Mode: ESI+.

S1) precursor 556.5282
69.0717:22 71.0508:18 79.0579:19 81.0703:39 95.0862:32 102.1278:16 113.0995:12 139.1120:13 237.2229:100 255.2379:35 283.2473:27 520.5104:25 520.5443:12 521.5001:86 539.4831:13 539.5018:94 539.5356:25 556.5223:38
Tentative composition C34H70NO4+. (p = 0.60). It comes off at 10.4 min.
Assigned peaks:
  71.0508 C4H7O+
  81.0703 C6H9+
  95.0862 C7H11+
  139.1120 C9H15O+
  237.2229 C16H29O+
  520.5104 C34H66NO2+ loss of 2 H2O
  539.5018 C34H67O4+ loss of NH3

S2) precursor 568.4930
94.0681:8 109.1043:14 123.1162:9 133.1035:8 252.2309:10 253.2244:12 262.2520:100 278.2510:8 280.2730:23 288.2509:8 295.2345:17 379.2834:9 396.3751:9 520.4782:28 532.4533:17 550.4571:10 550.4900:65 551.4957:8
Ion C34H66NO5+, likely [M+H]+ of C34H65NO5; structure open. (p = 0.76). It comes off at 10.4 min.
Assigned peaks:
  123.1162 C9H15+
  252.2309 C16H30NO+
  262.2520 C18H32N+
  288.2509 C16H34NO3+

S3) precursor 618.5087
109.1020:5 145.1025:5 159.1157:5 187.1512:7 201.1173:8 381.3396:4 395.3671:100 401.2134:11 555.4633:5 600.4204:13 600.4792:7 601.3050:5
Tentative formulas, best first: C38H68NO5+ 0.26. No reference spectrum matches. It comes off at 10.4 min.

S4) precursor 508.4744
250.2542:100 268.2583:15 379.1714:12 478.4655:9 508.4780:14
A weak lead: Cer 32:2;O2, C32H61NO3, [M+H]+. (p = 0.68). It comes off at 10.4 min.
Assigned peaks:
  250.2542 C17H32N+
  478.4655 C31H60NO2+ loss of CH2O

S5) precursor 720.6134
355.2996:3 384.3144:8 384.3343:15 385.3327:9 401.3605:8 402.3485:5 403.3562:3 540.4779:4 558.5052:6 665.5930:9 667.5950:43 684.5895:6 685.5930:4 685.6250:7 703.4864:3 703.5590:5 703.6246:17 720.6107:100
Tentative composition C42H83NNaO6+. This ion alone may not settle the call. (p = 0.76). It comes off at 10.4 min.
Assigned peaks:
  384.3144 C22H42NO4+
  385.3327 C23H45O4+
  401.3605 C24H49O4+
  403.3562 C25H48NaO2+
  558.5052 C33H68NO5+
  720.6107 precursor

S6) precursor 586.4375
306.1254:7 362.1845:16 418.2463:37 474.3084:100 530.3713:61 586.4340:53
Ion C36H61NO3P+, likely [M+H]+ of C36H60NO3P; structure open. (p = 0.82). It comes off at 10.4 min.
Structure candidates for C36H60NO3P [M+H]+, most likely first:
  CCCCN(CCCC)P(=O)(Oc1ccc(C(C)(C)C)cc1C(C)(C)C)Oc1ccc(C(C)(C)C)cc1C(C)(C)C (in silico) (11%)
  CC(C)(C)c1cc(C(C)(C)C)c(OP(N)(=O)Oc2c(C(C)(C)C)cc(C(C)(C)C)cc2C(C)(C)C)c(C(C)(C)C)c1 (in silico) (3%)
  not listed (86%)
Assigned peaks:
  362.1845 C20H29NO3P+
  418.2463 C24H37NO3P+
  474.3084 C28H45NO3P+
  530.3713 C32H53NO3P+ loss of C4H8
  586.4340 precursor

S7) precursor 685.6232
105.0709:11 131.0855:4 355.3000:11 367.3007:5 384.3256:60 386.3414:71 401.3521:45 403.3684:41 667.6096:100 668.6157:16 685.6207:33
Tentative composition C44H81N2O3+. (p = 0.59). It comes off at 10.4 min.
Structure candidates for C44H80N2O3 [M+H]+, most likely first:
  CCCCCCCCCCCCCCCCCC(=O)NCc1cccc(CNC(=O)CCCCCCCCCCC(O)CCCCCC)c1 (20%)
  not listed (80%)
Assigned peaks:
  105.0709 C8H9+
  131.0855 C10H11+
  355.3000 C25H39O+
  367.3007 C26H39O+
  384.3256 C26H42NO+
  386.3414 C26H44NO+
  401.3521 C26H45N2O+
  403.3684 C26H47N2O+
  667.6096 C44H79N2O2+ loss of H2O
  685.6207 precursor

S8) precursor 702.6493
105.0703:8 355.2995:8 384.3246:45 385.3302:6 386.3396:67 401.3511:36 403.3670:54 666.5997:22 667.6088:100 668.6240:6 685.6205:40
Tentative composition C44H84N3O3+. This ion alone may not settle the call. (p = 0.75). It comes off at 10.4 min.
Assigned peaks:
  105.0703 C8H9+
  355.2995 C25H39O+
  401.3511 C26H45N2O+
  403.3670 C26H47N2O+
  667.6088 C44H79N2O2+ loss of H2O + NH3
  685.6205 C44H81N2O3+ loss of NH3

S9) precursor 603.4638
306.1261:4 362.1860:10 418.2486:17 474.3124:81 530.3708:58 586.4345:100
Tentative composition C36H64N2O3P+. This ion alone may not settle the call. (p = 0.80). It comes off at 10.5 min.
Assigned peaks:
  362.1860 C20H29NO3P+
  418.2486 C24H37NO3P+
  474.3124 C28H45NO3P+
  530.3708 C32H53NO3P+ loss of C4H11N
  586.4345 C36H61NO3P+ loss of NH3

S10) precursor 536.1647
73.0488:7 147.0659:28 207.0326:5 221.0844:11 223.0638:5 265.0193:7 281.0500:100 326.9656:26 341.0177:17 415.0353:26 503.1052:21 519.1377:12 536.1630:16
Likely siloxane background ion. (p = 0.95). It comes off at 10.5 min.

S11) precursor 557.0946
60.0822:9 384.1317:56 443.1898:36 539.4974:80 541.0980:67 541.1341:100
Likely siloxane background ion. A better scan would help confirm this. (p = 0.93). It comes off at 10.5 min.

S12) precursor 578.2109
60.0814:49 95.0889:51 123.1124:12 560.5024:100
Likely siloxane background ion. A better scan would help confirm this. (p = 0.93). It comes off at 10.5 min.

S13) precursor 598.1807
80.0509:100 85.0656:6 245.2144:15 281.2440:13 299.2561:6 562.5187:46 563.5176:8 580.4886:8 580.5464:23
Tentative composition C26H32NO15+. A better scan would help confirm this. (p = 0.79). It comes off at 10.5 min.
Assigned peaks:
  80.0509 C5H6N+
  85.0656 C5H9O+

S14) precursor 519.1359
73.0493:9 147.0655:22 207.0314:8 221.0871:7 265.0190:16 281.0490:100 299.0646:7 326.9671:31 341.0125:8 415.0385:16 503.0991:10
Likely siloxane background ion. (p = 0.95). It comes off at 10.5 min.

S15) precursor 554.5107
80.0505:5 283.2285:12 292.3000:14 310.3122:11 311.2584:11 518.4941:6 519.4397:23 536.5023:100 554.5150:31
Tentative composition C34H68NO4+. A better scan would help confirm this. (p = 0.73). It comes off at 10.5 min.
Assigned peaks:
  80.0505 C5H6N+
  283.2285 C17H31O3+
  292.3000 C20H38N+
  310.3122 C20H40NO+
  311.2584 C19H35O3+
  518.4941 C34H64NO2+ loss of 2 H2O
  536.5023 C34H66NO3+ loss of H2O
  554.5150 precursor

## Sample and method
Source given for the study: unidentified soil organisms
Mass spectrometer: TripleTOF 5600
Study design: Untargeted metabolomics of soil samples was used to study how soil metabolites change under different nitrogen deposition conditions.
Run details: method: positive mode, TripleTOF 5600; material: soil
Project: Nitrogen deposition soil samples
